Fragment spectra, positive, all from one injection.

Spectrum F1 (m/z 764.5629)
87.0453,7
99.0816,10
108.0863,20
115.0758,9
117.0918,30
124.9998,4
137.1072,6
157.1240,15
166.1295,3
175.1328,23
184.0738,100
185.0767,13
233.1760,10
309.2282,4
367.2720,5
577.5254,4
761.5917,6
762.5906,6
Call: Small ions: 137.1072 C8H13N2+, 115.0758 C6H11O2+. It comes off at 577 s.

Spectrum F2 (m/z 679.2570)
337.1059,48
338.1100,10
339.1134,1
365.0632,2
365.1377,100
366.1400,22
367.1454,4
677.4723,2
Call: Candidate ion formulas, none certain: C33H43O15+ (score 0.88, explains 92%). The first would be C33H42O15 as [M+H]+. It comes off at 584 s.

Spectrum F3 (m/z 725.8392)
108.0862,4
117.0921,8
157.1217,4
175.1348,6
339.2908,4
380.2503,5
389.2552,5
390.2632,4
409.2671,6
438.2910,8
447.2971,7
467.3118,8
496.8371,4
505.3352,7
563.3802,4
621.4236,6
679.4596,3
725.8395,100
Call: Unknown. It comes off at 585 s.

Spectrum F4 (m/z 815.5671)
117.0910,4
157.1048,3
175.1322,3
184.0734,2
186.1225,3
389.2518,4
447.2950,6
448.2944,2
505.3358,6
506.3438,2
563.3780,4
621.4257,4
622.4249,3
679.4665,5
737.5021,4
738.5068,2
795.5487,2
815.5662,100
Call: Small ions: 117.0910 C6H13O2+. It comes off at 588 s.

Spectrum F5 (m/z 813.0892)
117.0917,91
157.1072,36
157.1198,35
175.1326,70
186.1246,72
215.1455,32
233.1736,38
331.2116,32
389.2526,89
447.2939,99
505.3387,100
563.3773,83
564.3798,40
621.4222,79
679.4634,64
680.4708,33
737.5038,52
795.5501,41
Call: Small ions: 157.1072 C6H13N4O+. It comes off at 591 s.

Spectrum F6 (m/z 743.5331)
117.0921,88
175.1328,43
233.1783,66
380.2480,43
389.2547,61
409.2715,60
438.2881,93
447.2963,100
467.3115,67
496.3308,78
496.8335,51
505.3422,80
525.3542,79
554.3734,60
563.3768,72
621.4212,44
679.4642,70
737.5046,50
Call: Not annotated. It comes off at 606 s.

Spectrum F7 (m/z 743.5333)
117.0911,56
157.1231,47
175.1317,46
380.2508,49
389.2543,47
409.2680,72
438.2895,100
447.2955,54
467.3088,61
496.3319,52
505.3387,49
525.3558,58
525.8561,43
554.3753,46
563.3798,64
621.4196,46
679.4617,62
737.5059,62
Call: Small ions: 117.0911 C6H13O2+. It comes off at 610 s.

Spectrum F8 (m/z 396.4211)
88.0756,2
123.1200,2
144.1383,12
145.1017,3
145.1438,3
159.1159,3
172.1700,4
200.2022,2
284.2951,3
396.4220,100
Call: Small ions: 172.1700 C10H22NO+, 159.1159 C12H15+, 145.1017 C11H13+, 144.1383 C8H18NO+, 88.0756 C4H10NO+. It comes off at 621 s.

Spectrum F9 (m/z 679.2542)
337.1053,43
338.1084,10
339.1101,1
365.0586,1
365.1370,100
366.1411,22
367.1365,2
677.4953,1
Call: Candidate ion formulas, none certain: C33H43O15+ (score 0.30, explains 93%). It comes off at 622 s.

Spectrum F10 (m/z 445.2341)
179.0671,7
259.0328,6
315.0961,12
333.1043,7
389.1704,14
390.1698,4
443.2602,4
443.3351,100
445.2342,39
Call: Losses from the precursor: C4H8 to 389.1704. Best ion formula, uncertain: C20H39NaO7P+. Much of the strong signal is not assigned to this ion. It comes off at 628 s.

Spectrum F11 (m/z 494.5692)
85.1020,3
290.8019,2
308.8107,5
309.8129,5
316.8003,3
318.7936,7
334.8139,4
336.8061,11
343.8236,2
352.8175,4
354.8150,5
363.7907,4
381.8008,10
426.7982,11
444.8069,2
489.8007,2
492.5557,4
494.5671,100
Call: Reads as inorganic or metal-containing ion. A better scan would help confirm this. Estimated probability 0.57. It comes off at 647 s.

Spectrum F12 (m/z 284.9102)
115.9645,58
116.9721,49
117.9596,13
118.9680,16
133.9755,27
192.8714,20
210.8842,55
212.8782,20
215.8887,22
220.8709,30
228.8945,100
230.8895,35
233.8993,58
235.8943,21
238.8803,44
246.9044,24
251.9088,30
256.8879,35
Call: Reads as inorganic or metal-containing ion. Estimated probability 0.80. It comes off at 650 s.

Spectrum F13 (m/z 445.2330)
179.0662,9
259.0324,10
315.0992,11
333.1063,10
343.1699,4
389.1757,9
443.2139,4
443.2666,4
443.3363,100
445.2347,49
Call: Best ion formula, uncertain: C20H39NaO7P+. This ion alone may not settle the call. Much of the strong signal is not assigned to this ion. It comes off at 661 s.

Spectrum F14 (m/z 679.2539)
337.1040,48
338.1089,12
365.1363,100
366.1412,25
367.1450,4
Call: Candidate ion formulas, none certain: C31H44NaO15+ (score 0.12, explains 100%). It comes off at 664 s.

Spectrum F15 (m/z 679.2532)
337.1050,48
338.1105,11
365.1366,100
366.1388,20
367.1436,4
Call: Candidate ion formulas, none certain: C26H48O18P+ (score 0.11, explains 100%). It comes off at 665 s.

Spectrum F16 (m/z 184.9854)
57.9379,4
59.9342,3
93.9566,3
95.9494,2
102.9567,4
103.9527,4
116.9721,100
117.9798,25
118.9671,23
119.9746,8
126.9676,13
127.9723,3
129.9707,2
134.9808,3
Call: Reads as inorganic or metal-containing ion. Estimated probability 0.80. It comes off at 678 s.

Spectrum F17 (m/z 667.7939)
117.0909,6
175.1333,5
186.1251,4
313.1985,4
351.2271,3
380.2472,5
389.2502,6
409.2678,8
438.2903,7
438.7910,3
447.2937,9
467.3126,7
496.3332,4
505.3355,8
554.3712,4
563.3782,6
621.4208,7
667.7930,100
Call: Small ions: 117.0909 C6H13O2+. It comes off at 679 s.

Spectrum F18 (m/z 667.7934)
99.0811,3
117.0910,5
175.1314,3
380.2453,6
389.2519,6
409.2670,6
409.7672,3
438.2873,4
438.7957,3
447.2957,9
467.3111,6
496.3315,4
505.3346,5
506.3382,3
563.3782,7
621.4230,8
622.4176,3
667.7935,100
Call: Small ions: 117.0910 C6H13O2+, 99.0811 C6H11O+. It comes off at 681 s.

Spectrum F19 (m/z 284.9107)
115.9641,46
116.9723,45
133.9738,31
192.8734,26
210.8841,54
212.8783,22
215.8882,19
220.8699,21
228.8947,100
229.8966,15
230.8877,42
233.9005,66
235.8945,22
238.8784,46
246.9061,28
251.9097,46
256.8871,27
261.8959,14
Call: Reads as inorganic or metal-containing ion. Estimated probability 0.80. It comes off at 684 s.

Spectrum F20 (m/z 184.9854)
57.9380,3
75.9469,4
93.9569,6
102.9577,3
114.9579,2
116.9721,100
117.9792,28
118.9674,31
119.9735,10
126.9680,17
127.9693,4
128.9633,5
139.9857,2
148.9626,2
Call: Reads as inorganic or metal-containing ion. Estimated probability 0.80. It comes off at 686 s.

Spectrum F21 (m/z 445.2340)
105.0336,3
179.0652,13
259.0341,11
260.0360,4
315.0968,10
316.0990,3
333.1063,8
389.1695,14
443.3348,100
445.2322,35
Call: Best ion formula, uncertain: C20H39NaO7P+. Much of the strong signal is not assigned to this ion. It comes off at 691 s.

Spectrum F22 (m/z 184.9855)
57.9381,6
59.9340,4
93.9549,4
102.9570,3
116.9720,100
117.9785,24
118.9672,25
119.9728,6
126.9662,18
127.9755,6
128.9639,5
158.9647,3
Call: Reads as inorganic or metal-containing ion. Estimated probability 0.80. It comes off at 702 s.

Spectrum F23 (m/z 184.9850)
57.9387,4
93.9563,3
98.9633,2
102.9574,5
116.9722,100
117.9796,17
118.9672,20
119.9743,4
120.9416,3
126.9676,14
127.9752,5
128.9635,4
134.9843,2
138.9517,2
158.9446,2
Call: Reads as inorganic or metal-containing ion. Estimated probability 0.80. It comes off at 706 s.

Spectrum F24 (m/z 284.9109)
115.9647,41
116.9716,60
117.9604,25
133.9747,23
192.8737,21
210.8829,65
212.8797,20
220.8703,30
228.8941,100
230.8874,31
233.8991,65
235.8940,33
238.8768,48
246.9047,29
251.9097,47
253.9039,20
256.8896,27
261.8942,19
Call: Reads as inorganic or metal-containing ion. Estimated probability 0.80. It comes off at 706 s.

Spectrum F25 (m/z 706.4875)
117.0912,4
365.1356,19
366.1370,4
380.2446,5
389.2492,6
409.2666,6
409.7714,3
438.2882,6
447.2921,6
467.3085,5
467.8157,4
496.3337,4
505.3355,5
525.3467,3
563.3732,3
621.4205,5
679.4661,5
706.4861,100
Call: Small ions: 117.0912 C6H13O2+. It comes off at 710 s.

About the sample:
Sample origin: Homo sapiens
Mass spectrometer: maXis
Preparation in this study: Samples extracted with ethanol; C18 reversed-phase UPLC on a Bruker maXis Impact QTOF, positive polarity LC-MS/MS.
Method: C18 RP-UPLC maXis Impact positive mode
Material: oral cavity swab
Clinical group: healthy late preterm infant
